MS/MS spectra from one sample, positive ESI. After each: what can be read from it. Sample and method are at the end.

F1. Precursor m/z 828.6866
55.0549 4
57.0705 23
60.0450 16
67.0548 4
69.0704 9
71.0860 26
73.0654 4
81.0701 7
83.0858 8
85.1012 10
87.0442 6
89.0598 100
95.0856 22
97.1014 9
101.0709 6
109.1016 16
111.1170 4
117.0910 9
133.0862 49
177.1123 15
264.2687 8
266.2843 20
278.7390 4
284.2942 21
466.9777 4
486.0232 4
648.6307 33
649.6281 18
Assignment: A weak lead: HexCer 42:1;O3, C48H93NO9, [M+H]+. This scan alone may not settle the call. Retention 395 s.

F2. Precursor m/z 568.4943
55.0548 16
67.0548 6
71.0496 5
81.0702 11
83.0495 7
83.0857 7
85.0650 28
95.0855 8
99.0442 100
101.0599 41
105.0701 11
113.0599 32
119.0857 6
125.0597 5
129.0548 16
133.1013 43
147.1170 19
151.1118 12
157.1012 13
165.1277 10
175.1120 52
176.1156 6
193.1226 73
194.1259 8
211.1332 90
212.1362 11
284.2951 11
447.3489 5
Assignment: Formula candidates: C34H66NO5+ (score 0.74, explains 94%). If right, neutral C34H62O5, [M+NH4]+. Assuming C34H66NO5+: fragment formulas: 211.1332 C12H19O3+, 193.1226 C12H17O2+, 175.1120 C12H15O+, 99.0442 C5H7O2+. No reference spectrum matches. Retention 396 s.

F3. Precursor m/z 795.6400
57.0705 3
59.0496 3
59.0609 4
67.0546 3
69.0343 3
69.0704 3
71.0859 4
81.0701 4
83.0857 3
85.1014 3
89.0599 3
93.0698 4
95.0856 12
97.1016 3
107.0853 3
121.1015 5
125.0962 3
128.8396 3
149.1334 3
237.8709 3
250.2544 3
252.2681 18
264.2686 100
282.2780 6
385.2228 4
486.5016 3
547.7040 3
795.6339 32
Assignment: By mass alone: 121.1015 C9H13+, 95.0856 C7H11+. Formula: undetermined. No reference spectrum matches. Retention 399 s.

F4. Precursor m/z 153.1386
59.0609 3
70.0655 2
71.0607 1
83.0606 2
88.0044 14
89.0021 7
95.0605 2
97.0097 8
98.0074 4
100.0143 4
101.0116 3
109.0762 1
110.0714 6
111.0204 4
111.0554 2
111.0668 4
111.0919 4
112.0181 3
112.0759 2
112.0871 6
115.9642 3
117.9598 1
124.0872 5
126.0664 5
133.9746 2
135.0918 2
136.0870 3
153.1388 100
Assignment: Neutral losses: C3H6 to 111.0919. Tentative composition C9H17N2+. This scan alone may not settle the call. Retention 399 s.

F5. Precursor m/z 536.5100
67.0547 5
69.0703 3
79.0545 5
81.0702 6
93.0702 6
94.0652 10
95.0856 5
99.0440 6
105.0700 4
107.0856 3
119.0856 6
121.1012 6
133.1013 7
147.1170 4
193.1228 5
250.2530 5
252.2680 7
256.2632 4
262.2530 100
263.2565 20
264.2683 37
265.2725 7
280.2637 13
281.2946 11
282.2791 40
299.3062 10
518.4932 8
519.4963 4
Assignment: By mass alone: 133.1013 C10H13+, 121.1012 C9H13+, 119.0856 C9H11+, 94.0652 C6H8N+, 93.0702 C7H9+, 81.0702 C6H9+. Formula: undetermined. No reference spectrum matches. Retention 400 s.

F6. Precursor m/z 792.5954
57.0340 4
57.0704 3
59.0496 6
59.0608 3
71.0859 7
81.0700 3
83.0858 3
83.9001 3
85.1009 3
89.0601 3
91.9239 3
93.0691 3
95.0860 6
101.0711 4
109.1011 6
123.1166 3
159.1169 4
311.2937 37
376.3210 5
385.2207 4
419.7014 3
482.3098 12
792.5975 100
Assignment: Ion C44H83NNaO9+, likely [M+Na]+ of C44H83NO9; structure open. This scan alone may not settle the call. Retention 401 s.

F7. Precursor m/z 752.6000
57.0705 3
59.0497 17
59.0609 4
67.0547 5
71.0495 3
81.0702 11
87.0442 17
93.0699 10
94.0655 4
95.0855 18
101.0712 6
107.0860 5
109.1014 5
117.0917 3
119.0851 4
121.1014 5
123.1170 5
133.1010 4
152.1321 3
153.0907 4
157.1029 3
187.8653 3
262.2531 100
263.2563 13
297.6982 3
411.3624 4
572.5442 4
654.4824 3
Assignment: Assigned ions: 262.2531 C18H32N+, 95.0855 C7H11+. Probably HexCer 38:3;O2, C44H81NO8, as [M+H]+. Retention 401 s.

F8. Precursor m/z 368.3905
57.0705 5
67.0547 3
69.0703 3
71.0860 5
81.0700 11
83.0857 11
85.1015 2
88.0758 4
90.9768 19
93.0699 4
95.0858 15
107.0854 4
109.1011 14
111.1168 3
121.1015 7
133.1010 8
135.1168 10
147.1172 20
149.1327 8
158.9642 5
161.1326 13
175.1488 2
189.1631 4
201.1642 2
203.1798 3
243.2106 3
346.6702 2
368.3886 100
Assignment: By mass alone: 161.1326 C12H17+, 149.1327 C11H17+, 147.1172 C11H15+, 135.1168 C10H15+, 109.1011 C8H13+, 95.0858 C7H11+, 83.0857 C6H11+, 81.0700 C6H9+. Formula: undetermined. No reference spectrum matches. Retention 401 s.

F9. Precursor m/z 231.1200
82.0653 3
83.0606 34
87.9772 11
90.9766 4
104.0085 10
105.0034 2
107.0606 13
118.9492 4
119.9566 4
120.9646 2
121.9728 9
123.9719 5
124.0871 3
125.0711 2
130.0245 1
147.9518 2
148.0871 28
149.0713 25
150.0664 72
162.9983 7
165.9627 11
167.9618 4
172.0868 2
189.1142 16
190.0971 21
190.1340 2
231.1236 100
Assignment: By mass alone: 107.0606 C6H7N2+, 83.0606 C4H7N2+. Formula: undetermined. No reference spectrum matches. Retention 402 s.

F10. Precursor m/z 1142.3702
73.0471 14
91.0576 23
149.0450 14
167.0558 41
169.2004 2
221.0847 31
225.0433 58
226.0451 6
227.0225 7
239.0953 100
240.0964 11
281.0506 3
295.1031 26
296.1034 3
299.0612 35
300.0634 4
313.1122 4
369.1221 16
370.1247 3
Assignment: Likely siloxane background ion. Retention 402 s.

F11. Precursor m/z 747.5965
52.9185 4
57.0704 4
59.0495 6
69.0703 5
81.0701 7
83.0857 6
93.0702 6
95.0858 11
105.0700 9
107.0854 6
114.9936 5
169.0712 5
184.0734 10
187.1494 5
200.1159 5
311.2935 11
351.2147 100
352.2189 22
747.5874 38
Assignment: By mass alone: 107.0854 C8H11+, 105.0700 C8H9+, 95.0858 C7H11+, 93.0702 C7H9+, 83.0857 C6H11+, 81.0701 C6H9+, 69.0703 C5H9+, 59.0495 C3H7O+. Formula candidates: C41H84N2O7P+ (score 0.12, explains 96%). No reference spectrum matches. Retention 402 s.

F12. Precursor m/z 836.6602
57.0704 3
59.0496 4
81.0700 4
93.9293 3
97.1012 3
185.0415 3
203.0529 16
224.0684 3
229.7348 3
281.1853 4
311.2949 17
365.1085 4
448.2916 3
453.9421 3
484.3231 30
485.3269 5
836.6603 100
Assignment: Assigned ions: 484.3231 C24H47NNaO7+, 311.2949 C20H39O2+, 203.0529 C6H12NaO6+, 185.0415 C6H10NaO5+, 81.0700 C6H9+, 59.0496 C3H7O+. A weak lead: HexCer 41:1;O3, C47H91NO9, [M+Na]+. Retention 404 s.

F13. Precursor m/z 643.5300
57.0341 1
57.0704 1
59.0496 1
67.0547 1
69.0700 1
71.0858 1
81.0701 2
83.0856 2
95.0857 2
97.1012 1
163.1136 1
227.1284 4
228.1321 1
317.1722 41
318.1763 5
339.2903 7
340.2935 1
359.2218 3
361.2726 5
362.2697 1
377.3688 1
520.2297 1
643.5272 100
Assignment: Main product ions: 339.2903 C21H39O3+, 317.1722 C17H26NaO4+. Tentative composition C39H72NaO5+. Retention 405 s.

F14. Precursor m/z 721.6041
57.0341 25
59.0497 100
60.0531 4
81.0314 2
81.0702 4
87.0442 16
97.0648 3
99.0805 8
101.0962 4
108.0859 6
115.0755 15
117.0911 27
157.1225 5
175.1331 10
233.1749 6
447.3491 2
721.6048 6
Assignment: By mass alone: 87.0442 C4H7O2+, 59.0497 C3H7O+, 57.0341 C3H5O+. Formula: undetermined. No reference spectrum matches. Retention 406 s.

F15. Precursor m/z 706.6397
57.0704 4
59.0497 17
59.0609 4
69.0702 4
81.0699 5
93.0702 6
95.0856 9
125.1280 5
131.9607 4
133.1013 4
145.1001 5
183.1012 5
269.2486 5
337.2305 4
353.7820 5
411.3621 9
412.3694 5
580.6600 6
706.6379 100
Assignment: By mass alone: 133.1013 C10H13+, 95.0856 C7H11+, 93.0702 C7H9+, 81.0699 C6H9+, 69.0702 C5H9+, 59.0609 C2H7N2+, 59.0497 C3H7O+, 57.0704 C4H9+. Formula: undetermined. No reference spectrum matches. Retention 407 s.

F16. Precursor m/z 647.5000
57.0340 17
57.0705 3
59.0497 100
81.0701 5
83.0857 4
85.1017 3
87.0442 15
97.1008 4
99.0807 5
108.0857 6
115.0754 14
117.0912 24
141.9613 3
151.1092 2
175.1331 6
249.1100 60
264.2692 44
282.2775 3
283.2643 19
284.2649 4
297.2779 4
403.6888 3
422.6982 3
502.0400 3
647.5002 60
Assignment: By mass alone: 87.0442 C4H7O2+, 59.0497 C3H7O+, 57.0340 C3H5O+. Formula candidates: C38H67N2O6+ (score 0.25, explains 88%). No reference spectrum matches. Retention 407 s.

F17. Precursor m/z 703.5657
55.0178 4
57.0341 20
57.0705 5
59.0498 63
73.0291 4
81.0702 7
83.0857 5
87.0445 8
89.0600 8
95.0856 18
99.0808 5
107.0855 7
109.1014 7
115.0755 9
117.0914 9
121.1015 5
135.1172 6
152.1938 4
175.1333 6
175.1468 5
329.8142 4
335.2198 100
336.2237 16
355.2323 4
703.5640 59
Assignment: Ion C45H76NaO4+, likely [M+Na]+ of C45H76O4; structure open. Likely class: Steroids and steroid derivatives. This scan alone may not settle the call. Retention 407 s.

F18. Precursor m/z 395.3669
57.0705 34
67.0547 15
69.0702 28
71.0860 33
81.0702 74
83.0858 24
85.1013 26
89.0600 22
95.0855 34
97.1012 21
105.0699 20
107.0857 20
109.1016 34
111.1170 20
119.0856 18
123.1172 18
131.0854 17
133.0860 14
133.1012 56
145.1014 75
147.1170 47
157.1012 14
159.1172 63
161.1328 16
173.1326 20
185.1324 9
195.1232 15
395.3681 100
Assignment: Fragments: 159.1172 C12H15+, 145.1014 C11H13+, 81.0702 C6H9+. Ion C29H47+, likely [M+H-2H2O]+ of C29H50O2; structure open. Likely class: Steroids and steroid derivatives. Retention 408 s.

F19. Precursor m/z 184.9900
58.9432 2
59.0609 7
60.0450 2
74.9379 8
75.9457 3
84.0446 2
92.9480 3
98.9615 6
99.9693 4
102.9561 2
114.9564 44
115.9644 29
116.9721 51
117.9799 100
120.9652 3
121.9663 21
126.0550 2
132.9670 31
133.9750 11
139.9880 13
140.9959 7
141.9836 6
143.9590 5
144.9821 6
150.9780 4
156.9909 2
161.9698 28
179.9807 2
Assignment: Likely inorganic or metal-containing ion. Retention 408 s.

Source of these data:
Organism or sample type: Homo sapiens
Instrument: Q Exactive
Time: day 6
Method: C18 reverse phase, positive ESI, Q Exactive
Material: feces
Extract: ethanol-water (9:1)
